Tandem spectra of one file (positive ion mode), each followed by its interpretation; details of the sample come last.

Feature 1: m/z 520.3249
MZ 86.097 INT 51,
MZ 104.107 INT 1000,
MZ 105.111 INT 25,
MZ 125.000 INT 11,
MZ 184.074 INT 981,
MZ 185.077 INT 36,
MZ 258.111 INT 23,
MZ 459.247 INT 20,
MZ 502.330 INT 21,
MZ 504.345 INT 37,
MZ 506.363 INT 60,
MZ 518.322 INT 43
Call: Ranked ion formulas (unconfirmed): C27H47NNaO7+ (71% of fragment height). Low-mass fragments fit 104.107 C5H14NO+, 86.097 C5H12N+. Possible markers: 104.107 (choline). tR 7.8 min. CE 20.

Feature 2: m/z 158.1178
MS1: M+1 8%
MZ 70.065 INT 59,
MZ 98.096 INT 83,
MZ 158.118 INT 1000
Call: The ion is C8H16NO2+. This scan alone may not settle the call. Confidence 0.97. tR 7.7 min. CE 20.
Ranked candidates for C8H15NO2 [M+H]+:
- (1-methylpiperidin-4-yl) acetate, CC(=O)OC1CCN(C)CC1 0.08
- (1-methylpiperidin-3-yl) acetate, CC(=O)OC1CCCN(C)C1 0.05
- CC=C(C)CC(N)C(=O)OC (in silico) 0.04
- not listed 0.83
Annotated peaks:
- 70.065 C4H8N+
- 98.096 C6H12N+
- 158.118 C8H16NO2+ precursor

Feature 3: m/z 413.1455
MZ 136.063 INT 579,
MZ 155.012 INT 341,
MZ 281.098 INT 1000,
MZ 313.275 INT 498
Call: [M+H]+ of C15H20N6O8; best candidate, uncertain: N6-Threonylcarbamoyladenosine, CC(O)C(NC(=O)Nc1ncnc2c1ncn2C1OC(CO)C(O)C1O)C(=O)O. Class: Purine nucleosides. Confidence 0.55. tR 7.8 min. CE 20.
Ranked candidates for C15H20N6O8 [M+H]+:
- N6-Threonylcarbamoyladenosine, CC(O)C(NC(=O)Nc1ncnc2c1ncn2C1OC(CO)C(O)C1O)C(=O)O 0.55
- not listed 0.45

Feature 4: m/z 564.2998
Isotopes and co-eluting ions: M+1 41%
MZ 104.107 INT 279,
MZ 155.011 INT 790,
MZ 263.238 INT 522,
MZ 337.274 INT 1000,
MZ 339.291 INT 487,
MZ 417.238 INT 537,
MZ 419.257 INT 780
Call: Tentatively CCCCCC=CCC=CCCCCCCCC(=O)OCC(O)COP(=O)(O)OCC(NC(C)=O)C(=O)O or a related isomer (C26H46NO10P, [M+H]+). Confidence 0.62. tR 7.7 min. CE 20.
Ranked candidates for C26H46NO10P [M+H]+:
- CCCCCC=CCC=CCCCCCCCC(=O)OCC(O)COP(=O)(O)OCC(NC(C)=O)C(=O)O 0.62
- not listed 0.38
Annotated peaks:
- 104.107 C5H14NO+
- 263.238 C18H31O+
- 337.274 C21H37O3+
- 339.291 C21H39O3+
- 417.238 C21H38O6P+
- 419.257 C21H40O6P+

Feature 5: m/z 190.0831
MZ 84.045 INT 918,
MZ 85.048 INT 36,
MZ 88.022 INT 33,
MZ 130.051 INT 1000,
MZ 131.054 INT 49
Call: Likely formula C6H11N3O4 ([M+H]+, ion C6H12N3O4+). Class: Carboxylic acids and derivatives. Confidence 0.90. tR 7.6 min. CE 20.
Ranked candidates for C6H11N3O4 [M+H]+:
- 5-amino-2-(carbamoylamino)-5-oxopentanoic acid, NC(=O)CCC(NC(N)=O)C(=O)O 0.13
- 2-Guanidinopentanedioic acid, NC(N)=NC(CCC(=O)O)C(=O)O 0.11
- not listed 0.76
Annotated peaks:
- 84.045 C4H6NO+
- 130.051 C5H8NO3+

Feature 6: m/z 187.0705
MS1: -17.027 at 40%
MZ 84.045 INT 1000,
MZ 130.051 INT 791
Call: The ion is C7H11N2O4+. Class: Carboxylic acids and derivatives. Confidence 0.99. tR 7.8 min. CE 20.
Ranked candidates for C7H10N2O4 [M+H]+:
- NCC(=O)N1C(=O)CCC1C(=O)O (in silico) 0.14
- Pyroglutamylglycine, O=C(O)CNC(=O)C1CCC(O)=N1 0.05
- not listed 0.81
Annotated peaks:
- 84.045 C4H6NO+
- 130.051 C5H8NO3+

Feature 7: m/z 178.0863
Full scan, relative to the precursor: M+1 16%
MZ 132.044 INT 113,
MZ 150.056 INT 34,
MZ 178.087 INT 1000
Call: Likely formula C10H11NO2 ([M+H]+, ion C10H12NO2+). Confidence 0.91. tR 7.6 min. CE 20.
Ranked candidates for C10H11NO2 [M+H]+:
- ethyl (E)-3-pyridin-3-ylprop-2-enoate, CCOC(=O)C=Cc1cccnc1 0.16
- not listed 0.84
Annotated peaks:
- 132.044 C8H6NO+
- 150.056 C8H8NO2+
- 178.087 C10H12NO2+ precursor

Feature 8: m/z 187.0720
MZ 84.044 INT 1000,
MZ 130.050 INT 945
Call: The ion is C7H11N2O4+. Class: Carboxylic acids and derivatives. Confidence 0.99. tR 7.8 min. CE 20.
Ranked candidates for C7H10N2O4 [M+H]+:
- NCC(=O)N1C(=O)CCC1C(=O)O (in silico) 0.14
- Pyroglutamylglycine, O=C(O)CNC(=O)C1CCC(O)=N1 0.05
- not listed 0.81
Annotated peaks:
- 84.044 C4H6NO+
- 130.050 C5H8NO3+

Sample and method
Source: Homo sapiens
MS platform: Bruker Impact II QqTOF
Preparation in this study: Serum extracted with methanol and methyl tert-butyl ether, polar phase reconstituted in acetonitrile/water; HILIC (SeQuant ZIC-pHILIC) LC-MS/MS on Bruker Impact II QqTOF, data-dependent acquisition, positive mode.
Material: serum
Clinical group: compensated NAFLD-related cirrhosis
Method: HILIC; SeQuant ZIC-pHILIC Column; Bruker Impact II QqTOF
This injection: chromatography: HILIC; SeQuant ZIC-pHILIC Column
Dataset: Cirrhosis-related metabolomics study
